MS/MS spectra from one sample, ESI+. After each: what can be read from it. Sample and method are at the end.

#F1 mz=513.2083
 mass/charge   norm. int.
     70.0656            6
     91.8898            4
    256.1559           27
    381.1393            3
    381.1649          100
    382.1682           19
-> Mass differences fit C5H8O4 to 381.1649. Fragments with one fitting formula: 70.0656 C4H8N+. No formula scored well. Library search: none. tR 153 s.

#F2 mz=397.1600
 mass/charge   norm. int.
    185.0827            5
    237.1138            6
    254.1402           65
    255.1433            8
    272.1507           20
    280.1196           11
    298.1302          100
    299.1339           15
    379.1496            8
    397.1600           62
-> Ion formula probably C17H20F3N6O2+. (p = 0.58). tR 155 s.
Assigned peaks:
  397.1600 = C17H20F3N6O2+ precursor
  379.1496 = C17H18F3N6O+ loss of H2O
  298.1302 = C15H16N5O2+ loss of C2H4F3N
  280.1196 = C15H14N5O+ loss of C2H6F3NO
  272.1507 = C14H18N5O+ loss of C3H2F3NO
  254.1402 = C14H16N5+ loss of C3H4F3NO2
  237.1138 = C14H13N4+ loss of C3H7F3N2O2
Chance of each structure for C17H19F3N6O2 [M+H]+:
  9% CCC1CN(C(=O)NCC(F)(F)F)CC1(O)c1cnc2cnc3[nH]ccc3n12 (in silico)
  5% O=C(NCC(F)(F)F)N1CC(CCO)C(c2cnc3cnc4[nH]ccc4n23)C1 (in silico)
  86% other

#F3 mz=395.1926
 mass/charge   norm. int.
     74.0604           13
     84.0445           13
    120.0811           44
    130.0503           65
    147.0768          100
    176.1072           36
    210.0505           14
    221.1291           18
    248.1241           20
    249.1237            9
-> [M+H]+ of C18H26N4O6; a weak lead is Thr-Phe-Gln, CC(O)C(N)C(=O)NC(Cc1ccccc1)C(=O)NC(CCC(N)=O)C(=O)O or something close to it. Class: Polypeptides. (p = 0.59). tR 30 s.
Assigned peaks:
  249.1237 = C13H17N2O3+ loss of C5H10N2O3
  248.1241 = C9H18N3O5+ loss of C9H9NO
  221.1291 = C12H17N2O2+ loss of C6H10N2O4
  210.0505 = C8H8N3O4+ loss of C10H19NO2
  176.1072 = C11H14NO+
  147.0768 = C5H11N2O3+
  130.0503 = C5H8NO3+
  120.0811 = C8H10N+
  84.0445 = C4H6NO+
  74.0604 = C3H8NO+
Chance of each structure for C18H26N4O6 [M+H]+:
  59% Thr-Phe-Gln, CC(O)C(N)C(=O)NC(Cc1ccccc1)C(=O)NC(CCC(N)=O)C(=O)O
  41% other

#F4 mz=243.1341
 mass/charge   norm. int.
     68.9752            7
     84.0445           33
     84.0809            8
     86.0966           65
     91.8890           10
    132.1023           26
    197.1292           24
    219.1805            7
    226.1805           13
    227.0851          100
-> Likely formula C11H18N2O4 ([M+H]+, ion C11H19N2O4+). This scan alone may not settle the call. (p = 0.79). tR 142 s.
Assigned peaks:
  197.1292 = C10H17N2O2+ loss of CH2O2
  132.1023 = C6H14NO2+ loss of C5H5NO2
  86.0966 = C5H12N+ loss of C6H7NO4
  84.0809 = C5H10N+ loss of C6H9NO4
  84.0445 = C4H6NO+ loss of C7H13NO3
Chance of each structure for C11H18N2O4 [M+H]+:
  7% 3-(5-butan-2-yl-3,6-dioxopiperazin-2-yl)propanoic acid, CCC(C)C1NC(=O)C(CCC(=O)O)NC1=O
  5% PyroglutamylIsoleucine, CCC(C)C(NC(=O)C1CCC(=O)N1)C(=O)O
  5% Pyroglutamylleucine, CC(C)CC(NC(=O)C1CCC(=O)N1)C(=O)O
  83% other

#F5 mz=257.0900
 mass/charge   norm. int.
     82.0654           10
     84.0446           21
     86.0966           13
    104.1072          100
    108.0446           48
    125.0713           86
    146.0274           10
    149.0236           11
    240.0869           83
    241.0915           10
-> Fragments with one fitting formula: 125.0713 C6H9N2O+, 108.0446 C6H6NO+, 104.1072 C5H14NO+, 86.0966 C5H12N+, 84.0446 C4H6NO+, 82.0654 C5H8N+. Candidate ion formulas, none certain: C7H18N2O6P+ (score 0.09, explains 75%). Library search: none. tR 21 s.

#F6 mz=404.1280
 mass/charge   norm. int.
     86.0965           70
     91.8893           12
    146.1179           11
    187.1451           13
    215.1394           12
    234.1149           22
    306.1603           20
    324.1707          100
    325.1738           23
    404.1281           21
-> Mass differences fit SO3 to 324.1707. Candidate ion formulas, none certain: C19H22N3O5S+ (score 0.79, explains 79%). Top candidate: [M+H]+ of C19H21N3O5S. Assuming C19H22N3O5S+: fragment formulas: 324.1707 C19H22N3O2+, 306.1603 C19H20N3O+, 146.1179 C7H16NO2+, 86.0965 C5H12N+. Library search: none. tR 146 s.

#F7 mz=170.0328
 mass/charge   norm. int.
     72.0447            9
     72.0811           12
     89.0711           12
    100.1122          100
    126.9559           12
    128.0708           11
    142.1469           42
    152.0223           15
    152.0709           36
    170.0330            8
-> Ion formula probably C4H9KN3O2+. This ion alone may not settle the call. Much of the strong signal is not assigned to this ion. tR 18 s.

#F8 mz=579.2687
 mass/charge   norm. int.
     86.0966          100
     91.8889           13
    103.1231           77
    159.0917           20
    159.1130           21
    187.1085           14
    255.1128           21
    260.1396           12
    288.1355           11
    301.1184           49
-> Fragments with one fitting formula: 159.1130 C7H15N2O2+, 159.0917 C10H11N2+, 103.1231 C5H15N2+, 86.0966 C5H12N+. Candidate ion formulas, none certain: C30H40N2NaO8+ (score 0.13, explains 93%). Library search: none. tR 144 s.

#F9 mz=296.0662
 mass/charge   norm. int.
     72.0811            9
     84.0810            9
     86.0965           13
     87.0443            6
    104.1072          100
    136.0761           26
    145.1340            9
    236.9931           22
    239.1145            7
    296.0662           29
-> Likely Glycero-3-phosphocholine, C[N+](C)(C)CCOP(=O)([O-])OCC(O)CO (C8H20NO6P, [M+K]+). Class: Glycerophospholipids. (p = 0.89). tR 18 s.
Assigned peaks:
  296.0662 = C8H20KNO6P+ precursor
  236.9931 = C5H11KO6P+ (piece *CCOP(=O)([O-])OCC(O)CO)
  136.0761 = C8H10NO+ loss of H10KO5P
  104.1072 = C5H14NO+ choline
  87.0443 = C4H7O2+
  86.0965 = C5H12N+
  84.0810 = C5H10N+
  72.0811 = C4H10N+
Chance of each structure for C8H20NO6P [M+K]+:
  89% Glycero-3-phosphocholine, C[N+](C)(C)CCOP(=O)([O-])OCC(O)CO
  11% other

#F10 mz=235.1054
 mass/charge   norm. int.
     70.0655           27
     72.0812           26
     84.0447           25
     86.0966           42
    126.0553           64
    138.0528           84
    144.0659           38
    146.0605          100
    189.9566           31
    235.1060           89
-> Likely formula C10H16N2O3 ([M+Na]+, ion C10H16N2NaO3+). Class: Carboxylic acids and derivatives. This ion alone may not settle the call. (p = 0.89). tR 22 s.
Assigned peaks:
  235.1060 = C10H16N2NaO3+ precursor
  146.0605 = C9H8NO+ loss of CH8NNaO2
  144.0659 = C6H10NO3+ loss of C4H6NNa
  138.0528 = C5H9NNaO2+ loss of C5H7NO
  126.0553 = C6H8NO2+ loss of C4H8NNaO
  86.0966 = C5H12N+ loss of C5H4NNaO3
  84.0447 = C4H6NO+ loss of C6H10NNaO2
  72.0812 = C4H10N+ loss of C6H6NNaO3
  70.0655 = C4H8N+ loss of C6H8NNaO3

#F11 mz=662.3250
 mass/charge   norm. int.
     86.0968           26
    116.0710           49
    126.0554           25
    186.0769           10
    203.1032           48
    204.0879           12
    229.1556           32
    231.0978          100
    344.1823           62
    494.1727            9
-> Fragments with one fitting formula: 126.0554 C6H8NO2+, 116.0710 C5H10NO2+, 86.0968 C5H12N+. No formula scored well. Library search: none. tR 113 s.

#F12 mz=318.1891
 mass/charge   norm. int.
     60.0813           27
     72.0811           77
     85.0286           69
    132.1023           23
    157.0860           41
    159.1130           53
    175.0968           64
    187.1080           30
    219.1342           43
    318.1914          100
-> Likely formula C15H27NO6 ([M+H]+, ion C15H28NO6+). (p = 0.72). tR 137 s.
Assigned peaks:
  318.1914 = C15H28NO6+ precursor
  175.0968 = C8H15O4+ loss of C7H13NO2
  157.0860 = C8H13O3+ loss of C7H15NO3
  132.1023 = C6H14NO2+ loss of C9H14O4
  85.0286 = C4H5O2+
  72.0811 = C4H10N+
  60.0813 = C3H10N+

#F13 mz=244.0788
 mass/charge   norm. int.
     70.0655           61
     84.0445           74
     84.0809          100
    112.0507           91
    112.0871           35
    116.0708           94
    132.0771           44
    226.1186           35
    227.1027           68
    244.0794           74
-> Likely formula C8H15NO6 ([M+Na]+, ion C8H15NNaO6+). (p = 0.80). tR 17 s.
Assigned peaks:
  244.0794 = C8H15NNaO6+ precursor
  116.0708 = C5H10NO2+ loss of C3H5NaO4
  84.0809 = C5H10N+ loss of C3H5NaO6
  84.0445 = C4H6NO+ loss of C4H9NaO5
  70.0655 = C4H8N+ loss of C4H7NaO6
Chance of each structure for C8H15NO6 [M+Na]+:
  25% N-acetylglucosamine, CC(=O)NC1C(O)OC(CO)C(O)C1O
  14% CN(C=O)C1C(O)OC(CO)C(O)C1O
  9% N-Acetyl-D-Mannosamine, CC(=O)NC(C=O)C(O)C(O)C(O)CO
  52% other

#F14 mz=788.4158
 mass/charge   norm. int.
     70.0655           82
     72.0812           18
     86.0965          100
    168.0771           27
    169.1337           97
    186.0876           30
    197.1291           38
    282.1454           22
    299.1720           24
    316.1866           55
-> Ion formula probably C33H58N9O13+. (p = 0.59). tR 144 s.
Assigned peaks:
  316.1866 = C14H26N3O5+
  299.1720 = C13H23N4O4+
  282.1454 = C13H20N3O4+
  197.1291 = C10H17N2O2+
  186.0876 = C7H12N3O3+
  169.1337 = C9H17N2O+
  168.0771 = C7H10N3O2+
  86.0965 = C5H12N+
  72.0812 = C4H10N+
  70.0655 = C4H8N+

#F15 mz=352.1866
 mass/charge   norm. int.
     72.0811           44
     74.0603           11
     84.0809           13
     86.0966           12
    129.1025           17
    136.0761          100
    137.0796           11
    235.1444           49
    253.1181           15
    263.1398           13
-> [M+H]+ of C17H25N3O5; a weak lead is Tyr-Val-Ala, CC(NC(=O)C(NC(=O)C(N)Cc1ccc(O)cc1)C(C)C)C(=O)O or something close to it. (p = 0.52). tR 39 s.
Assigned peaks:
  263.1398 = C14H19N2O3+ loss of C3H7NO2
  253.1181 = C12H17N2O4+ loss of C5H9NO
  235.1444 = C13H19N2O2+ loss of C4H7NO3
  136.0761 = C8H10NO+
  129.1025 = C6H13N2O+
  86.0966 = C5H12N+
  84.0809 = C5H10N+
  74.0603 = C3H8NO+
  72.0811 = C4H10N+
Chance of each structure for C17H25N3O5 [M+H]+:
  13% Tyr-Val-Ala, CC(NC(=O)C(NC(=O)C(N)Cc1ccc(O)cc1)C(C)C)C(=O)O
  12% Tyr-Ala-Val, CC(NC(=O)C(N)Cc1ccc(O)cc1)C(=O)NC(C(=O)O)C(C)C
  3% Val-Tyr-Ala, CC(NC(=O)C(Cc1ccc(O)cc1)NC(=O)C(N)C(C)C)C(=O)O
  72% other

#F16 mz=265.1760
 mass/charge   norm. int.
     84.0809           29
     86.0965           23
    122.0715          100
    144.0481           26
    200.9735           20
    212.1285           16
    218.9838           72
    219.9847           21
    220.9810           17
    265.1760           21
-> Likely formula C11H24N2O5 ([M+H]+, ion C11H25N2O5+). tR 13 s.

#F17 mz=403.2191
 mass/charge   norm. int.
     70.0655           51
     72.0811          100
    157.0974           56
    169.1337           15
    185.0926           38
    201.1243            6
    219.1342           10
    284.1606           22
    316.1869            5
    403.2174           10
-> Likely formula C17H30N4O7 ([M+H]+, ion C17H31N4O7+). (p = 0.86). tR 27 s.
Assigned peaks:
  403.2174 = C17H31N4O7+ precursor
  316.1869 = C14H26N3O5+ loss of C3H5NO2
  284.1606 = C13H22N3O4+ loss of C4H9NO3
  219.1342 = C9H19N2O4+ loss of C8H12N2O3
  201.1243 = C9H17N2O3+
  185.0926 = C8H13N2O3+
  169.1337 = C9H17N2O+
  157.0974 = C7H13N2O2+
  72.0811 = C4H10N+
  70.0655 = C4H8N+
Chance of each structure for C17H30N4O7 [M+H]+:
  13% CC(C)C(NC(=O)C1CCCN1C(=O)C(N)CO)C(=O)NC(C(=O)O)C(C)O (in silico)
  87% other

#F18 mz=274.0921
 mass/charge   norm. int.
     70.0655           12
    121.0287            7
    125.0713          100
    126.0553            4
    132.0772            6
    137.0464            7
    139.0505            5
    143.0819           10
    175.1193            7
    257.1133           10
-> Composition C11H16NO7+; not identified further. This scan alone may not settle the call. Much of the strong signal is not assigned to this ion. tR 19 s.

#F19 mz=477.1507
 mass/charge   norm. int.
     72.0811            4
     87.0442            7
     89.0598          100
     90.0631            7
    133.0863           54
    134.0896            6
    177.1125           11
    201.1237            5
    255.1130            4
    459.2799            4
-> Likely formula C22H24N2O10 ([M+H]+, ion C22H25N2O10+). This scan alone may not settle the call. (p = 0.74). tR 154 s.
Assigned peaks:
  201.1237 = C9H17N2O3+
  177.1125 = C8H17O4+
  133.0863 = C6H13O3+
  89.0598 = C4H9O2+
  87.0442 = C4H7O2+
  72.0811 = C4H10N+

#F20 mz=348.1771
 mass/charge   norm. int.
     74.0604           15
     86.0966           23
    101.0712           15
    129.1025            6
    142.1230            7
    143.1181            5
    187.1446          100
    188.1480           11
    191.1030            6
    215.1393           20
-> [M+H]+ of C14H25N3O7; a weak lead is Ile-Thr-Asp, CCC(C)C(N)C(=O)NC(C(=O)NC(CC(=O)O)C(=O)O)C(C)O or something close to it. Class: Polypeptides. (p = 0.51). tR 27 s.
Assigned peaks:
  215.1393 = C10H19N2O3+ loss of C4H7NO4
  191.1030 = C7H15N2O4+ loss of C7H11NO3
  187.1446 = C9H19N2O2+ loss of C5H7NO5
  143.1181 = C7H15N2O+
  142.1230 = C8H16NO+
  129.1025 = C6H13N2O+
  101.0712 = C4H9N2O+
  86.0966 = C5H12N+
  74.0604 = C3H8NO+

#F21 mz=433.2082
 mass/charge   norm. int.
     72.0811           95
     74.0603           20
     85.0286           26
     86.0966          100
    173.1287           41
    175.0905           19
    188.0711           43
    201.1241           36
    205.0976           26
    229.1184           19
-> Likely formula C21H28N4O6 ([M+H]+, ion C21H29N4O6+). (p = 0.73). tR 158 s.
Assigned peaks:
  229.1184 = C10H17N2O4+
  205.0976 = C11H13N2O2+
  201.1241 = C9H17N2O3+
  188.0711 = C11H10NO2+
  173.1287 = C8H17N2O2+
  86.0966 = C5H12N+
  85.0286 = C4H5O2+
  74.0603 = C3H8NO+
  72.0811 = C4H10N+
Chance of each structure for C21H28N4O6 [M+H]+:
  22% CC(C)C(N)C(=O)NC(CCC(=O)O)C(=O)NC(Cc1c[nH]c2ccccc12)C(=O)O
  11% CCC(C)C(N)C(=O)NC(CC(=O)O)C(=O)NC(Cc1c[nH]c2ccccc12)C(=O)O
  9% CCC(C)C(NC(=O)C(N)CC(=O)O)C(=O)NC(Cc1c[nH]c2ccccc12)C(=O)O
  4% CC(C)CC(N)C(=O)NC(CC(=O)O)C(=O)NC(Cc1c[nH]c2ccccc12)C(=O)O
  3% CC(C)C(NC(=O)C(N)CCC(=O)O)C(=O)NC(Cc1c[nH]c2ccccc12)C(=O)O
  51% other

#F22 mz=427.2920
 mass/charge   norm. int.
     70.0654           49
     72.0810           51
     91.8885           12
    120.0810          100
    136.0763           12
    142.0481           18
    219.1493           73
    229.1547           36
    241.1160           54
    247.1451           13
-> Likely formula C21H38N4O5 ([M+H]+, ion C21H39N4O5+). Class: Polypeptides. This scan alone may not settle the call. (p = 0.89). tR 156 s.
Assigned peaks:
  229.1547 = C11H21N2O3+ loss of C10H18N2O2
  219.1493 = C13H19N2O+
  142.0481 = C4H6N4O2+•
  136.0763 = C8H10NO+
  120.0810 = C8H10N+
  72.0810 = C4H10N+
  70.0654 = C4H8N+
Chance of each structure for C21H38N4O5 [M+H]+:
  12% CC(C)CC(NC(=O)C(N)C(C)C)C(=O)N1CCCC1C(=O)NC(C(=O)O)C(C)C
  5% CCC(C)C(NC(=O)C(N)C(C)C)C(=O)N1CCCC1C(=O)NC(C(=O)O)C(C)C (in silico)
  83% other

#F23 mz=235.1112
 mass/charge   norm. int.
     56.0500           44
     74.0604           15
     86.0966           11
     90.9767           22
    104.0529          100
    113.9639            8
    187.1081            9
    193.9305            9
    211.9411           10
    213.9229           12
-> Likely formula C9H18N2O3S ([M+H]+, ion C9H19N2O3S+). Class: Carboxylic acids and derivatives. This scan alone may not settle the call. (p = 0.85). tR 46 s.
Assigned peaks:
  187.1081 = C8H15N2O3+ loss of CH4S
  113.9639 = C3NO2S+ loss of C6H19NO
  104.0529 = C4H10NS+ loss of C5H9NO3
  86.0966 = C5H12N+ loss of C4H7NO3S
  74.0604 = C3H8NO+ loss of C6H11NO2S
  56.0500 = C3H6N+ loss of C6H13NO3S

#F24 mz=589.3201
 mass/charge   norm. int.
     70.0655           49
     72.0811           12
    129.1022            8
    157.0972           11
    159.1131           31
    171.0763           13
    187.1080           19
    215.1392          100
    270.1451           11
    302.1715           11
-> Fragments with one fitting formula: 171.0763 C7H11N2O3+, 159.1131 C7H15N2O2+, 157.0972 C7H13N2O2+, 129.1022 C6H13N2O+, 72.0811 C4H10N+, 70.0655 C4H8N+. No formula scored well. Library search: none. tR 133 s.

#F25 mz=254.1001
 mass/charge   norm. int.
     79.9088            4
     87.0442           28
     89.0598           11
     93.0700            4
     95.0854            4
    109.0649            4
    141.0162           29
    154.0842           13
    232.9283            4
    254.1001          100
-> Likely formula C10H17NO5 ([M+Na]+, ion C10H17NNaO5+). This scan alone may not settle the call. (p = 0.74). tR 148 s.
Assigned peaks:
  254.1001 = C10H17NNaO5+ precursor
  154.0842 = C6H13NNaO2+ loss of C4H4O3
  141.0162 = C4H6NaO4+ loss of C6H11NO
  109.0649 = C7H9O+ loss of C3H8NNaO4
  95.0854 = C7H11+ loss of C3H6NNaO5
  93.0700 = C7H9+ loss of C3H8NNaO5
  89.0598 = C4H9O2+ loss of C6H8NNaO3
  87.0442 = C4H7O2+ loss of C6H10NNaO3

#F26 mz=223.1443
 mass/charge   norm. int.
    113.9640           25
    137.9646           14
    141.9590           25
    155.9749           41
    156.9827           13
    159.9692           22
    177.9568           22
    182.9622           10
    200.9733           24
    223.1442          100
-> Composition C12H19N2O2+; not identified further. This scan alone may not settle the call. Much of the strong signal is not assigned to this ion. tR 46 s.

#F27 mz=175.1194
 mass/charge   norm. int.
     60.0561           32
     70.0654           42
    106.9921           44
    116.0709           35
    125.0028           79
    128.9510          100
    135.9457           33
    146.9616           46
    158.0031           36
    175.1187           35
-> Composition C6H15N4O2+; not identified further. Much of the strong signal is not assigned to this ion. tR 62 s.

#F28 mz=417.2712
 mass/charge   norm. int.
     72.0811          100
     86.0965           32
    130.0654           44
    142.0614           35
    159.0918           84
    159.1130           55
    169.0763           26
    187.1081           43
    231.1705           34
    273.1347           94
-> Likely formula C19H36N4O6 ([M+H]+, ion C19H37N4O6+). This scan alone may not settle the call. (p = 0.90). tR 152 s.
Assigned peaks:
  273.1347 = C13H21O6+ loss of C6H16N4
  231.1705 = C11H23N2O3+ loss of C8H14N2O3
  187.1081 = C8H15N2O3+
  169.0763 = C11H9N2+
  159.1130 = C7H15N2O2+
  159.0918 = C10H11N2+
  142.0614 = C5H8N3O2+
  130.0654 = C9H8N+
  86.0965 = C5H12N+
  72.0811 = C4H10N+

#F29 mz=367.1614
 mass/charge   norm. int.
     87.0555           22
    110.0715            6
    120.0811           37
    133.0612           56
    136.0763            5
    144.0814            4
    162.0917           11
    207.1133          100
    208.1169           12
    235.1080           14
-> [M+H]+ of C16H22N4O6; a weak lead is Ser-Phe-Asn, NC(=O)CC(NC(=O)C(Cc1ccccc1)NC(=O)C(N)CO)C(=O)O or something close to it. Class: Polypeptides. (p = 0.54). tR 32 s.
Assigned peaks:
  235.1080 = C12H15N2O3+ loss of C4H8N2O3
  207.1133 = C11H15N2O2+ loss of C5H8N2O4
  162.0917 = C10H12NO+
  144.0814 = C10H10N+
  136.0763 = C8H10NO+
  133.0612 = C4H9N2O3+
  120.0811 = C8H10N+
  110.0715 = C5H8N3+
  87.0555 = C3H7N2O+
Chance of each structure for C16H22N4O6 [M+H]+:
  54% Ser-Phe-Asn, NC(=O)CC(NC(=O)C(Cc1ccccc1)NC(=O)C(N)CO)C(=O)O
  46% other

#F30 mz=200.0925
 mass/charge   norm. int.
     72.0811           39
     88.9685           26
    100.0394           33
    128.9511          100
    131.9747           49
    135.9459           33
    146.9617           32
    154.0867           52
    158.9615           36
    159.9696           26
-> Ion formula probably C9H14NO4+. This scan alone may not settle the call. Much of the strong signal is not assigned to this ion. tR 76 s.

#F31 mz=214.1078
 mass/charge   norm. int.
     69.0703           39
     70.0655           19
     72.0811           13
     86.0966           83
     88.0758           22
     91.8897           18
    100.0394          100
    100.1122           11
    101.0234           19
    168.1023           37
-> Likely 2-(3-carboxypropanoylamino)-3-methylpentanoic acid, CCC(C)C(NC(=O)CCC(=O)O)C(=O)O or a close isomer (C10H17NO5, [M+H-H2O]+). Class: Carboxylic acids and derivatives. (p = 0.81). tR 147 s.
Assigned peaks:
  168.1023 = C9H14NO2+ loss of CH2O2
  101.0234 = C4H5O3+ loss of C6H11NO
  100.1122 = C6H14N+ loss of C4H2O4
  100.0394 = C4H6NO2+ loss of C6H10O2
  88.0758 = C4H10NO+ loss of C6H6O3
  86.0966 = C5H12N+ loss of C5H4O4
  72.0811 = C4H10N+ loss of C6H6O4
  70.0655 = C4H8N+ loss of C6H8O4
  69.0703 = C5H9+ loss of C5H7NO4
Chance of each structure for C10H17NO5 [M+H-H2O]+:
  81% 2-(3-carboxypropanoylamino)-3-methylpentanoic acid, CCC(C)C(NC(=O)CCC(=O)O)C(=O)O
  6% N-succinyl-leucine, CC(C)CC(NC(=O)CCC(=O)O)C(=O)O
  13% other

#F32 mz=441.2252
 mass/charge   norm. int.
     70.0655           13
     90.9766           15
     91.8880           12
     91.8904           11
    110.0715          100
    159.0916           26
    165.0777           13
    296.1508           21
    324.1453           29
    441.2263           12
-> [M+H]+ of C22H28N6O4; a weak lead is CC(C)C(NC(=O)C(Cc1c[nH]c2ccccc12)NC(=O)C(N)Cc1cnc[nH]1)C(=O)O or something close to it. (p = 0.67). tR 117 s.
Assigned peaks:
  441.2263 = C22H29N6O4+ precursor
  324.1453 = C17H18N5O2+ loss of C5H11NO2
  296.1508 = C16H18N5O+ loss of C6H11NO3
  165.0777 = C7H9N4O+
  159.0916 = C10H11N2+
  110.0715 = C5H8N3+
  70.0655 = C4H8N+
Chance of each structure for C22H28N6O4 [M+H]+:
  67% CC(C)C(NC(=O)C(Cc1c[nH]c2ccccc12)NC(=O)C(N)Cc1cnc[nH]1)C(=O)O
  33% other

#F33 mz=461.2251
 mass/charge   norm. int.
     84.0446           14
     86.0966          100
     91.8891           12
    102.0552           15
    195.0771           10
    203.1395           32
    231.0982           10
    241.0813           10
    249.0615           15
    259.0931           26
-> Likely formula C19H32N4O9 ([M+H]+, ion C19H33N4O9+). This scan alone may not settle the call. (p = 0.80). tR 60 s.
Assigned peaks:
  259.0931 = C10H15N2O6+
  231.0982 = C9H15N2O5+
  203.1395 = C9H19N2O3+
  195.0771 = C9H11N2O3+
  102.0552 = C4H8NO2+
  86.0966 = C5H12N+
  84.0446 = C4H6NO+

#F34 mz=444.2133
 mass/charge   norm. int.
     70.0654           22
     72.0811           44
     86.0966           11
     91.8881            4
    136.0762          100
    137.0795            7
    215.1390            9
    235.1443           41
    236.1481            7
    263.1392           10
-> [M+H]+ of C23H29N3O6; a weak lead is Val-Tyr-Tyr, CC(C)C(N)C(=O)NC(Cc1ccc(O)cc1)C(=O)NC(Cc1ccc(O)cc1)C(=O)O or something close to it. Class: Polypeptides. (p = 0.55). tR 139 s.
Assigned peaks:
  263.1392 = C14H19N2O3+ loss of C9H11NO3
  235.1443 = C13H19N2O2+
  215.1390 = C10H19N2O3+
  136.0762 = C8H10NO+
  86.0966 = C5H12N+
  72.0811 = C4H10N+
  70.0654 = C4H8N+
Chance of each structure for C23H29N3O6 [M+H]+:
  55% Val-Tyr-Tyr, CC(C)C(N)C(=O)NC(Cc1ccc(O)cc1)C(=O)NC(Cc1ccc(O)cc1)C(=O)O
  4% Tyr-Val-Tyr, CC(C)C(NC(=O)C(N)Cc1ccc(O)cc1)C(=O)NC(Cc1ccc(O)cc1)C(=O)O
  41% other

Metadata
Species: Homo sapiens
Acquired on: Q Exactive
Preparation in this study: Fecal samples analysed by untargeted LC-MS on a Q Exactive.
Material: feces
Clinical group: inflammatory bowel disease
Project: IBD Stool Samples Metabolomics
Tags: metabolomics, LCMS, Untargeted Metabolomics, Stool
